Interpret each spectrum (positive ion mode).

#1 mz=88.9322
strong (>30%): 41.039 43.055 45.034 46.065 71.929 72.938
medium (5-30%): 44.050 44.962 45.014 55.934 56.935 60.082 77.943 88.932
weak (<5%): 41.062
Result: Likely iron adduct ion: FeHO2+.

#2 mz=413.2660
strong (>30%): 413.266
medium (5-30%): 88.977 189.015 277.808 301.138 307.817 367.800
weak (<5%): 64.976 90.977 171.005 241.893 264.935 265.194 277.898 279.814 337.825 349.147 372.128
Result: Tentative composition C24H38NaO4+.

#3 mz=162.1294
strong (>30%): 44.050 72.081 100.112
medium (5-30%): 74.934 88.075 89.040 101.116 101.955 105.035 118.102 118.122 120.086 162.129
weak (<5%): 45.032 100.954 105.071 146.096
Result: Low-mass fragments fit 100.112 C6H14N+, 44.050 C2H6N+. No confident formula. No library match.

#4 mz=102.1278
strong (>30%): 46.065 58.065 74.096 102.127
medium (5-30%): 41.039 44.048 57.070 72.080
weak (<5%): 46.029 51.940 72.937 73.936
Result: [M+H]+ of C6H15N, probably Triethylamine, CCN(CC)CC.
Peak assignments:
  102.127 C6H16N+ precursor
  74.096 C4H12N+ loss of C2H4
  72.080 C4H10N+ loss of C2H6
  58.065 C3H8N+ loss of C3H8
  57.070 C4H9+ loss of C2H7N
  46.065 C2H8N+ loss of C4H8
  44.048 C2H6N+ loss of C4H10
  41.039 C3H5+ loss of C3H11N
Possible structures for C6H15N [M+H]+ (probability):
  Triethylamine, CCN(CC)CC 0.80
  other 0.20

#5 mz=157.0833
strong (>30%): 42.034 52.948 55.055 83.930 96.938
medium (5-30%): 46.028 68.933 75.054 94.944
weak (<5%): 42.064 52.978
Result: Likely inorganic or metal-containing ion.

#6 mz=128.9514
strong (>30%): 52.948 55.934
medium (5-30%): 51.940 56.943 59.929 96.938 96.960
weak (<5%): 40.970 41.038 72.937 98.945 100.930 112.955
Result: Likely inorganic or metal-containing ion.

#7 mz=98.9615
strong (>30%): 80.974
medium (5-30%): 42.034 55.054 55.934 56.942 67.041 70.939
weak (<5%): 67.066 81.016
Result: Likely inorganic or metal-containing ion.

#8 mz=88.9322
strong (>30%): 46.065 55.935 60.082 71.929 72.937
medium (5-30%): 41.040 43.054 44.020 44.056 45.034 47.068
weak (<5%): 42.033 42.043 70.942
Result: Likely iron adduct ion: FeHO2+.

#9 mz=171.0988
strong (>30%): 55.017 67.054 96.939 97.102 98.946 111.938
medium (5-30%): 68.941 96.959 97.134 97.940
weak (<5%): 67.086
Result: No confident formula. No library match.

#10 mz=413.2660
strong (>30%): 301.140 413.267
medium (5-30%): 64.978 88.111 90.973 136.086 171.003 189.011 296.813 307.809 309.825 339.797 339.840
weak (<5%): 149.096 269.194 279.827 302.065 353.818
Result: [M+Na]+ of C24H38O4; a weak lead is Dioctyl Phthalate, CCCCCCCCOC(=O)c1ccccc1C(=O)OCCCCCCCC or something close to it.

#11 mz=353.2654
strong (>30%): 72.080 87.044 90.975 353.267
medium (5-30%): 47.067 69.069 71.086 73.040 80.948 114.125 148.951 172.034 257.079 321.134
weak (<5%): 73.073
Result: Low-mass fragments fit 87.044 C4H7O2+, 73.040 C2H5N2O+, 72.080 C4H10N+, 71.086 C5H11+, 69.069 C5H9+. No confident formula. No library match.

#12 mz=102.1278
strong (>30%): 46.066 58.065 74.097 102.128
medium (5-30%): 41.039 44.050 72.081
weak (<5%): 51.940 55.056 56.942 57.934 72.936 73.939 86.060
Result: [M+H]+ of C6H15N, probably Triethylamine, CCN(CC)CC. Likely class: Organonitrogen compounds.
Peak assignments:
  102.128 C6H16N+ precursor
  74.097 C4H12N+ loss of C2H4
  72.081 C4H10N+ loss of C2H6
  58.065 C3H8N+ loss of C3H8
  46.066 C2H8N+ loss of C4H8
  44.050 C2H6N+ loss of C4H10
  41.039 C3H5+ loss of C3H11N
Possible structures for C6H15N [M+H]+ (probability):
  Triethylamine, CCN(CC)CC 0.80
  other 0.20

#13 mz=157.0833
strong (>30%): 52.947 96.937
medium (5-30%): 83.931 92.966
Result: Likely inorganic or metal-containing ion.

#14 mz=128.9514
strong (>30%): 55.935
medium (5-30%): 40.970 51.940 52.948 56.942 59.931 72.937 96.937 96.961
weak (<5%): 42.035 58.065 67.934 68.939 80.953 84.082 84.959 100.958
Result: Likely inorganic or metal-containing ion.

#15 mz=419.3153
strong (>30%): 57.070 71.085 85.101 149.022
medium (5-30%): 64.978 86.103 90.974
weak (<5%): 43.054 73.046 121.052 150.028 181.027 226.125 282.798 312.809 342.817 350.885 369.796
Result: Formula candidates: C26H43O4+ (score 0.87, explains 53%). The first would be C26H42O4 as [M+H]+. Assuming C26H43O4+: peaks explained: 149.022 C8H5O3+, 85.101 C6H13+, 71.085 C5H11+, 57.070 C4H9+. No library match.

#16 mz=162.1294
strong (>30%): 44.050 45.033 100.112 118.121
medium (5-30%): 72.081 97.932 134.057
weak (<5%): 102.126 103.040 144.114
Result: Low-mass fragments fit 100.112 C6H14N+, 44.050 C2H6N+. No confident formula. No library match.

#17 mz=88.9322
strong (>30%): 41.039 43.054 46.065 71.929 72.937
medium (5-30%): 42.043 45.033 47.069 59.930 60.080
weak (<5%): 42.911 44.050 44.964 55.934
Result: Likely iron adduct ion: FeHO2+.

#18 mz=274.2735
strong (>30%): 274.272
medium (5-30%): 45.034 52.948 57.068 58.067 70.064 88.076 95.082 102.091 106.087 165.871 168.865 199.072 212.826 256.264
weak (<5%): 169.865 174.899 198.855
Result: Low-mass fragments fit 88.076 C4H10NO+. No confident formula. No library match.

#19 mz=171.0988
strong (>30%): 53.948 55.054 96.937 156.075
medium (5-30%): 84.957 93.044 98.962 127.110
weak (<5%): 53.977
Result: No confident formula. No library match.

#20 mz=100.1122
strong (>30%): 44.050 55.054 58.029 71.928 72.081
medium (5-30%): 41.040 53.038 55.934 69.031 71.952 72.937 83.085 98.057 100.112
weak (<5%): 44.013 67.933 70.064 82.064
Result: Tentative composition C6H14N+. The call may need more than this one scan.
Peak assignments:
  100.112 C6H14N+ precursor
  83.085 C6H11+ loss of NH3
  72.081 C4H10N+ loss of C2H4
  55.054 C4H7+ loss of C2H7N
  53.038 C4H5+ loss of C2H9N
  44.050 C2H6N+ loss of C4H8
Possible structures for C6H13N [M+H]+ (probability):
  CC1CCCCN1 0.09
  Cyclohexylamine, NC1CCCCC1 0.05
  other 0.86

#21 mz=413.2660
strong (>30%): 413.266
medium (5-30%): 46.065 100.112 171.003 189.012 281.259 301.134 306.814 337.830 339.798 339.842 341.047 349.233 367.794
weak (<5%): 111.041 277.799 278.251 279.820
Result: Tentative composition C24H38NaO4+.

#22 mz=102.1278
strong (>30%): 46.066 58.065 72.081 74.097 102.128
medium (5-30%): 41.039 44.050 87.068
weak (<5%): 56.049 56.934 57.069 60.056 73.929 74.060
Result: [M+H]+ of C6H15N, probably Triethylamine, CCN(CC)CC.
Peak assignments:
  102.128 C6H16N+ precursor
  74.097 C4H12N+ loss of C2H4
  72.081 C4H10N+ loss of C2H6
  58.065 C3H8N+ loss of C3H8
  46.066 C2H8N+ loss of C4H8
  41.039 C3H5+ loss of C3H11N
Possible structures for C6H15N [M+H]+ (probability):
  Triethylamine, CCN(CC)CC 0.80
  other 0.20

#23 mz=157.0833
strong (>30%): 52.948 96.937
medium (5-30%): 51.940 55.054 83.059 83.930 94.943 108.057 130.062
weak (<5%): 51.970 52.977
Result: Likely inorganic or metal-containing ion.

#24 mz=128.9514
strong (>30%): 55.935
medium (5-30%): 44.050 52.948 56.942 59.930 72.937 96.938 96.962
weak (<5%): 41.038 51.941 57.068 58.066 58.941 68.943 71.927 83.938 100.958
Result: Likely inorganic or metal-containing ion.

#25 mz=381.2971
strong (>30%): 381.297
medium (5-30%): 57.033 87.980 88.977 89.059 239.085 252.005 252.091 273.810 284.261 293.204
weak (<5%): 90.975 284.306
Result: Low-mass fragments fit 89.059 C4H9O2+, 57.033 C3H5O+. No confident formula. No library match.

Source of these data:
Organism or sample type: Homo sapiens
MS platform: 6545 Q-TOF LC/MS
Study: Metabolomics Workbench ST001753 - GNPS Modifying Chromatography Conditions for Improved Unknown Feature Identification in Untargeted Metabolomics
Keywords: GNPS
MassIVE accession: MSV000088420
